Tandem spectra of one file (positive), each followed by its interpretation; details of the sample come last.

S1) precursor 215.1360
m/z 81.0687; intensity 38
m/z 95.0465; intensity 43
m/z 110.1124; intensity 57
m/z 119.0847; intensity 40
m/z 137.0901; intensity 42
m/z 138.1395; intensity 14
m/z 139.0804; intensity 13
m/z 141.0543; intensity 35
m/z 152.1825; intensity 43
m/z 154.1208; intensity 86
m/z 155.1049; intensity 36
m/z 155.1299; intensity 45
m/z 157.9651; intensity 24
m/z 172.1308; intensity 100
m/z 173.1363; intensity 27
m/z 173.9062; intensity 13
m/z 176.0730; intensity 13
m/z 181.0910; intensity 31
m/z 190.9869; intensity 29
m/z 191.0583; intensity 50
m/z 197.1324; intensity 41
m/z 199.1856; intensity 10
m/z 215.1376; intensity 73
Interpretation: Mass differences fit HNCO to 172.1308, C6H6 to 137.0901. It comes off at 2.7 min.

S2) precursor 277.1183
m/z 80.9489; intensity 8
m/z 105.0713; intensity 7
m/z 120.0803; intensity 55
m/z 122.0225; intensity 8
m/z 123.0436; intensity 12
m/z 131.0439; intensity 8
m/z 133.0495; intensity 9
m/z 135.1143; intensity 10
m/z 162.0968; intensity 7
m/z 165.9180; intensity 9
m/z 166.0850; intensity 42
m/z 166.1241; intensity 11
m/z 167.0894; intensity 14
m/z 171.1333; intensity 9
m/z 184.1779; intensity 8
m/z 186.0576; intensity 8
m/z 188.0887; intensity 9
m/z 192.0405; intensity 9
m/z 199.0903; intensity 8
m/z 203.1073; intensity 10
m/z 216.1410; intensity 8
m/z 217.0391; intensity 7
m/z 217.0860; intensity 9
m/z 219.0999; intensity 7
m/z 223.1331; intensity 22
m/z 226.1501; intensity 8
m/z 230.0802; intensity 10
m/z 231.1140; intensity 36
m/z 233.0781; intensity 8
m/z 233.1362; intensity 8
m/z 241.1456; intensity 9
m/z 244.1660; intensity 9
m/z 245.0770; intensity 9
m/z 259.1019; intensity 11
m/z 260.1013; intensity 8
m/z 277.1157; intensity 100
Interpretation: Likely formula C14H16N2O4 ([M+H]+, ion C14H17N2O4+). It comes off at 2.7 min.

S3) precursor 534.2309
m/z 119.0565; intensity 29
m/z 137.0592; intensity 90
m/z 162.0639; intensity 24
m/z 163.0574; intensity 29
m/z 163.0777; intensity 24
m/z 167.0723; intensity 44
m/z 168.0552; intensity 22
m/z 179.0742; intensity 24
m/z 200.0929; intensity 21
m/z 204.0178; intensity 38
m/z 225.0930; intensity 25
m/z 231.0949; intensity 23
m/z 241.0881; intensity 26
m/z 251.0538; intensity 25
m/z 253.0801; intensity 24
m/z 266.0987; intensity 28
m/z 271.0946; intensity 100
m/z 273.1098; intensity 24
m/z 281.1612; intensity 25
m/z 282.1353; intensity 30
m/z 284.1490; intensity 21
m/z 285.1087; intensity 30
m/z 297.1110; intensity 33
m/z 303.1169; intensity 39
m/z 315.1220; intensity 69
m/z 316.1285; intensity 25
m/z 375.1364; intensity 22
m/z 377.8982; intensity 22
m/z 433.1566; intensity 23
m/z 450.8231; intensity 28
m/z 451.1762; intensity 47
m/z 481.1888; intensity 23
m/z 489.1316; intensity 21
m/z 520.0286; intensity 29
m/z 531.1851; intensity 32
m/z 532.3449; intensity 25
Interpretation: Ion formula probably C27H36NO10+. The call may need more than this one scan. It comes off at 2.7 min.
Peak formulas, by exact mass: 481.1888 C27H29O8+ (loss of 2 H2O + NH3); 451.1762 C26H27O7+ (loss of CH9NO3); 315.1220 C18H19O5+; 297.1110 C18H17O4+; 284.1490 C14H22NO5+; 282.1353 C14H20NO5+; 273.1098 C16H17O4+; 271.0946 C16H15O4+; 251.0538 C12H11O6+; 200.0929 C9H14NO4+; 137.0592 C8H9O2+

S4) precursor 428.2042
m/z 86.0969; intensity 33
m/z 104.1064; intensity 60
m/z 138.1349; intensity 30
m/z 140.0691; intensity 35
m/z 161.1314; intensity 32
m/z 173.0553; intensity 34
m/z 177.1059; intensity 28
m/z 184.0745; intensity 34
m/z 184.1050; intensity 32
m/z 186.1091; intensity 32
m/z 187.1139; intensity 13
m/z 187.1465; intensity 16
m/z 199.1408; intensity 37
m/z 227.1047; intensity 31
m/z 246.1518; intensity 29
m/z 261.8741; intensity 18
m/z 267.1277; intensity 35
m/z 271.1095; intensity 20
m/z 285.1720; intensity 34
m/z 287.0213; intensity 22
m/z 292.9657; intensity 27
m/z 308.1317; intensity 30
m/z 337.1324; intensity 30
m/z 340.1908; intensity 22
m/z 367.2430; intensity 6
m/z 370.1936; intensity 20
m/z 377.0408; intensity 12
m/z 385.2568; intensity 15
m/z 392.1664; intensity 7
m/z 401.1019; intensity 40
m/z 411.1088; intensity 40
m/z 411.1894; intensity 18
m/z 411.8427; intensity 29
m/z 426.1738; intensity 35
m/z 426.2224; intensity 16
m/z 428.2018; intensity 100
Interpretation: Small ions: 104.1064 C5H14NO+, 86.0969 C5H12N+. Commonly read as 104.1064 (choline), though other structures fit. It comes off at 2.7 min.

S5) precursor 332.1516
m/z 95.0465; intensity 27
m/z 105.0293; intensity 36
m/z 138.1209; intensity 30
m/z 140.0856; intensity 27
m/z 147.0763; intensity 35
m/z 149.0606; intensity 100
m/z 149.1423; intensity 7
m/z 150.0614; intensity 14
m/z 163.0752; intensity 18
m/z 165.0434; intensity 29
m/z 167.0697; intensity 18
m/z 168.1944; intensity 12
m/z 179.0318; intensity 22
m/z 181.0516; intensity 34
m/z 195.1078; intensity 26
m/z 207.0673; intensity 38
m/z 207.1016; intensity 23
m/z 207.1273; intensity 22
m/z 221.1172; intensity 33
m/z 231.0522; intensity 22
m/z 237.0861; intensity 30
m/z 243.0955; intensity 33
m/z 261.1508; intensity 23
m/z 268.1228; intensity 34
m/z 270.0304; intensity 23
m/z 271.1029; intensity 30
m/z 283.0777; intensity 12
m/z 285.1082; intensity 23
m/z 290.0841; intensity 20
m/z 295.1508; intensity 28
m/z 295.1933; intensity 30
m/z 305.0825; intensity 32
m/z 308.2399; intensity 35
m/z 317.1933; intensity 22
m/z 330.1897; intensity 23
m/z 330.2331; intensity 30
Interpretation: Ion formula probably C18H22NO5+. A better scan would help confirm this. Some main peaks are unassigned, so the spectrum may be mixed. It comes off at 2.7 min.

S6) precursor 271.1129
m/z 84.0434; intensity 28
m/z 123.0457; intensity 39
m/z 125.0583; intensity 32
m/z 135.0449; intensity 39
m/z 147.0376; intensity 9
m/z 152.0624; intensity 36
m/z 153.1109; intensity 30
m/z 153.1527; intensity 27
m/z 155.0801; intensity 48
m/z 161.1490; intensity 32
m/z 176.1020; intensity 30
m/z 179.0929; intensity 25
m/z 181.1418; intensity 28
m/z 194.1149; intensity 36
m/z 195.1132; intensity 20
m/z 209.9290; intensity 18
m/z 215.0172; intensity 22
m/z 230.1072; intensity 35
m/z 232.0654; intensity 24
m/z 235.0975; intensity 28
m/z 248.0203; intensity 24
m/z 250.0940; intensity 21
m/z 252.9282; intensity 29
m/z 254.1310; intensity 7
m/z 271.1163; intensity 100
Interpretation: Ion formula probably C11H20NaO6+. Another ion of the same compound would help confirm this. Some main peaks are unassigned, so the spectrum may be mixed. It comes off at 2.7 min.

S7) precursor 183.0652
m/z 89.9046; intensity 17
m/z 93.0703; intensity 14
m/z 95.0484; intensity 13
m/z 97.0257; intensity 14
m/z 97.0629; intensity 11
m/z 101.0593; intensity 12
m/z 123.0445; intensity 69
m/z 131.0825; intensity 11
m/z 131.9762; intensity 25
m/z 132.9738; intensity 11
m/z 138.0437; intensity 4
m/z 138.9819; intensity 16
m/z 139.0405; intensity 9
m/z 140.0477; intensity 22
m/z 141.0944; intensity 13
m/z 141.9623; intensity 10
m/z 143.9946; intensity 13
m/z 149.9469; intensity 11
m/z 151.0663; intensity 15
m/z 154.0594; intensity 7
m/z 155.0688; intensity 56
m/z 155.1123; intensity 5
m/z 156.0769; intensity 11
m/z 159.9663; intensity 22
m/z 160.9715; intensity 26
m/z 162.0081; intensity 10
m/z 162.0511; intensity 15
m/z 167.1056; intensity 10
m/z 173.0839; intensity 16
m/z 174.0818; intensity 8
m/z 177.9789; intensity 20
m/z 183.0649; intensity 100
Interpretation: Likely formula C9H10O4 ([M+H]+, ion C9H11O4+). It comes off at 2.7 min.

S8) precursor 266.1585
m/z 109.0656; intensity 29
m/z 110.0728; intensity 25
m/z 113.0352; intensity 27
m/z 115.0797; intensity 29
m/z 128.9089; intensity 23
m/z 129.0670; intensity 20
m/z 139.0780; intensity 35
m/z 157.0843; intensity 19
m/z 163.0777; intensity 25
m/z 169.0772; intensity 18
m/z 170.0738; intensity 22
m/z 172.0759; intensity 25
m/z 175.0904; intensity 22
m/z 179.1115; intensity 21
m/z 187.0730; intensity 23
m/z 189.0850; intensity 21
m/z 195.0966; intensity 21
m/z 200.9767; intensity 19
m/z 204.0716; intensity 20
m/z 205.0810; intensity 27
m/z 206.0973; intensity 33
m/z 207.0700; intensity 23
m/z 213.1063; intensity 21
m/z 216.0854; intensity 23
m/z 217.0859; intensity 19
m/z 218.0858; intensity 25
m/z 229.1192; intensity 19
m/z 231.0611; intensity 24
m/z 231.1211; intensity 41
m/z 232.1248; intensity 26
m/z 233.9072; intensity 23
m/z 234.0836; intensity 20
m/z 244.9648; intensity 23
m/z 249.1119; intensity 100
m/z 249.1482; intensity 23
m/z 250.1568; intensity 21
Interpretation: Ion formula probably C11H24NO6+. A better scan would help confirm this. Some main peaks are unassigned, so the spectrum may be mixed. It comes off at 2.7 min.

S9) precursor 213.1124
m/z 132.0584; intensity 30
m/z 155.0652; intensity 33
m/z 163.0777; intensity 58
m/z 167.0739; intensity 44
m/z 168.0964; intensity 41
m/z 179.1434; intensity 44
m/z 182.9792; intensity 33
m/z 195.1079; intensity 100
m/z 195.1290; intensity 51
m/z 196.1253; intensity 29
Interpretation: Ion formula probably C11H17O4+. May be an in-source fragment. Some main peaks are unassigned, so the spectrum may be mixed. It comes off at 2.7 min.

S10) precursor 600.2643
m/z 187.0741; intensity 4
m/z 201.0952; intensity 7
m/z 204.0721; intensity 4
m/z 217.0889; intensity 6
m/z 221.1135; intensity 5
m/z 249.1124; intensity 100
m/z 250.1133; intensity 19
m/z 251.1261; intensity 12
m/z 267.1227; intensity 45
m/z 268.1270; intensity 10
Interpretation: Tentatively Lyoniresinol 9'-glucoside, COc1cc(C2c3c(cc(OC)c(O)c3OC)CC(CO)C2COC2OC(CO)C(O)C(O)C2O)cc(OC)c1O or a related isomer (C28H38O13, [M+NH4]+). Class: Lignan glycosides. It comes off at 2.8 min.
Peak formulas, by exact mass: 267.1227 C14H19O5+; 251.1261 C14H19O4+; 249.1124 C14H17O4+; 187.0741 C12H11O2+
Candidates for C28H38O13 [M+NH4]+, with the chance of each: Lyoniresinol 9'-glucoside, COc1cc(C2c3c(cc(OC)c(O)c3OC)CC(CO)C2COC2OC(CO)C(O)C(O)C2O)cc(OC)c1O, p=0.54; Lyoniresinol 9-glucoside, COc1cc(C2c3c(cc(OC)c(O)c3OC)CC(COC3OC(CO)C(O)C(O)C3O)C2CO)cc(OC)c1O, p=0.17; something else, p=0.29

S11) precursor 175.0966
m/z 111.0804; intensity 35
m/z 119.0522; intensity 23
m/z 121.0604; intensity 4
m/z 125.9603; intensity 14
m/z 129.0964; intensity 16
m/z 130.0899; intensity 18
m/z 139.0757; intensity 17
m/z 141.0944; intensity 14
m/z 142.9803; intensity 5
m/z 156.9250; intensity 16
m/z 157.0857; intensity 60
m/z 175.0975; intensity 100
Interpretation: Likely formula C8H14O4 ([M+H]+, ion C8H15O4+). It comes off at 2.8 min.
Peak formulas, by exact mass: 175.0975 precursor; 157.0857 C8H13O3+ (loss of H2O); 139.0757 C8H11O2+ (loss of 2 H2O); 111.0804 C7H11O+ (loss of CH2O2 + H2O)

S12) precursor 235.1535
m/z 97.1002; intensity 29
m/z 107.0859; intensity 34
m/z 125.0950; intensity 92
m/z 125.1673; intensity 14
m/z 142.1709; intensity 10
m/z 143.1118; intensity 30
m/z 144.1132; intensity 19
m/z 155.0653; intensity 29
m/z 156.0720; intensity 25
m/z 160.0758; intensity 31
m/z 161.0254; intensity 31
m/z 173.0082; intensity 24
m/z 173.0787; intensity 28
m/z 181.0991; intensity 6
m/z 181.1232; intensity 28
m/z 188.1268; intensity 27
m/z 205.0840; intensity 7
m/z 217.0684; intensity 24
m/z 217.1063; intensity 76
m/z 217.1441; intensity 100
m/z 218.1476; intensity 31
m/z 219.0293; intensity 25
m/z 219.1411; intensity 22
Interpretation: Mass differences fit H2O to 217.1441. Small ions: 107.0859 C8H11+, 97.1002 C7H13+. It comes off at 2.8 min.

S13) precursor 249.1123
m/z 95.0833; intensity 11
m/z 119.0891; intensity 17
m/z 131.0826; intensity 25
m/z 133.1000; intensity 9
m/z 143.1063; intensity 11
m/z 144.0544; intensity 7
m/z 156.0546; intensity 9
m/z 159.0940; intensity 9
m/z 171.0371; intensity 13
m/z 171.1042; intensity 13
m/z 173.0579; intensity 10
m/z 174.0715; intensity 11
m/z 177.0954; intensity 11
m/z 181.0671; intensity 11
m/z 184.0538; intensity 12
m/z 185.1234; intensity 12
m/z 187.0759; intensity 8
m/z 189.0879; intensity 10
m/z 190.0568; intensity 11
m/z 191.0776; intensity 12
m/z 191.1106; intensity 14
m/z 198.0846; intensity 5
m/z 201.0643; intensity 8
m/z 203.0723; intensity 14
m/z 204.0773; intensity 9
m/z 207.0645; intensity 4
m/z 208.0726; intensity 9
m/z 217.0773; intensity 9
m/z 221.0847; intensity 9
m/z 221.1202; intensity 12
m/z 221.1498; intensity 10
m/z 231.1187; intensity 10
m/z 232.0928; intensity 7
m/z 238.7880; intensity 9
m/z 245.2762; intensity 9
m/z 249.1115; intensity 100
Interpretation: Ion formula probably C14H17O4+. A better scan would help confirm this. Some main peaks are unassigned, so the spectrum may be mixed. It comes off at 2.8 min.

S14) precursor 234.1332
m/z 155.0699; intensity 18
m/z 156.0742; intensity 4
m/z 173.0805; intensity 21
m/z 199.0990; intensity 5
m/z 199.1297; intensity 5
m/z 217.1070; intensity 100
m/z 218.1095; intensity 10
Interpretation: [M+NH4]+ of C10H16O5, probably Lactone G (AA-DEG), O=C1CCCCC(=O)OCCOCCO1. A better scan would help confirm this. It comes off at 2.8 min.
Peak formulas, by exact mass: 217.1070 C10H17O5+ (loss of NH3); 173.0805 C8H13O4+ (loss of C2H7NO); 155.0699 C8H11O3+ (loss of C2H9NO2)
Candidates for C10H16O5 [M+NH4]+, with the chance of each: Lactone G (AA-DEG), O=C1CCCCC(=O)OCCOCCO1, p=0.85; something else, p=0.15

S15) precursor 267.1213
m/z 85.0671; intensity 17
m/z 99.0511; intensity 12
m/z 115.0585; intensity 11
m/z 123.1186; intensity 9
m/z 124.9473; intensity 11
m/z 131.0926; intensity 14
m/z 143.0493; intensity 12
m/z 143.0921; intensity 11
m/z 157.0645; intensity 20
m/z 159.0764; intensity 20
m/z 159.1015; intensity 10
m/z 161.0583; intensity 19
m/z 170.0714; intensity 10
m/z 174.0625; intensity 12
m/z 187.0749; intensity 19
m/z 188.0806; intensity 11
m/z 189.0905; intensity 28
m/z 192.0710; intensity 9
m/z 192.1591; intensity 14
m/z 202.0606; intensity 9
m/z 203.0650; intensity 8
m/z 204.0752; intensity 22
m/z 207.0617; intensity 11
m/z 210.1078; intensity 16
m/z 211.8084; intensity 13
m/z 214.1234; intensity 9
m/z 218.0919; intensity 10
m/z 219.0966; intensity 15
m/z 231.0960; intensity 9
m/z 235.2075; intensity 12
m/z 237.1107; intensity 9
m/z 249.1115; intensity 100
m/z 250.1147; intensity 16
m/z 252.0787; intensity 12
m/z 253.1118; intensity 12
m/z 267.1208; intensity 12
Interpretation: Composition C14H19O5+; not identified further. A better scan would help confirm this. It comes off at 2.8 min.

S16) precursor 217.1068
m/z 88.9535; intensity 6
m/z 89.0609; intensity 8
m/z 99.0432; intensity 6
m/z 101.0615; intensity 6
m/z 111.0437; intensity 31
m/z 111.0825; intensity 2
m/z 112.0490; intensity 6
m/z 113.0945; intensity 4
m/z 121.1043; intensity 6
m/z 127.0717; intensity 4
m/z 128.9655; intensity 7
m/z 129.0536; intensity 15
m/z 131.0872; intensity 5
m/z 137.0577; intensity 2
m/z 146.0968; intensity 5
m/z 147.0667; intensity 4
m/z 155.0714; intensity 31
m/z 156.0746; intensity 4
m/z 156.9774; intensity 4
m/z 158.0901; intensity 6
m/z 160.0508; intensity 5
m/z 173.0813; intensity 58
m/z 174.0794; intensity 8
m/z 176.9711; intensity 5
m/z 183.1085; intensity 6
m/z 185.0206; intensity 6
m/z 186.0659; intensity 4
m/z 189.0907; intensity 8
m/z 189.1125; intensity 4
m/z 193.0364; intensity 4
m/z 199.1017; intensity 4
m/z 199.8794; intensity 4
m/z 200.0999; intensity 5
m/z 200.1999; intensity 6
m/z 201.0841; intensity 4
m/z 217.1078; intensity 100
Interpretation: Ion formula probably C10H17O5+. Class: Carboxylic acids and derivatives. It comes off at 2.8 min.
Peak formulas, by exact mass: 217.1078 precursor; 189.1125 C9H17O4+ (loss of CO); 173.0813 C8H13O4+ (loss of C2H4O); 155.0714 C8H11O3+ (loss of C2H6O2); 129.0536 C6H9O3+ (loss of C4H8O2); 113.0945 C7H13O+ (loss of C3H4O4); 111.0437 C6H7O2+ (loss of C4H10O3); 99.0432 C5H7O2+ (loss of C5H10O3); 89.0609 C4H9O2+ (loss of C6H8O3)

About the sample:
Organism or sample type: Homo sapiens
Instrument: maXis
Study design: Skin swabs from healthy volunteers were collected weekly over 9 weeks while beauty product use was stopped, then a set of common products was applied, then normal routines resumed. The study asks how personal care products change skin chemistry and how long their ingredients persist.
Material: skin swab, Foot
Clinical group: healthy
Treatment: personal products resumed
Time: week 9
Method: C18 positive ESI, maXis Q-TOF
Study: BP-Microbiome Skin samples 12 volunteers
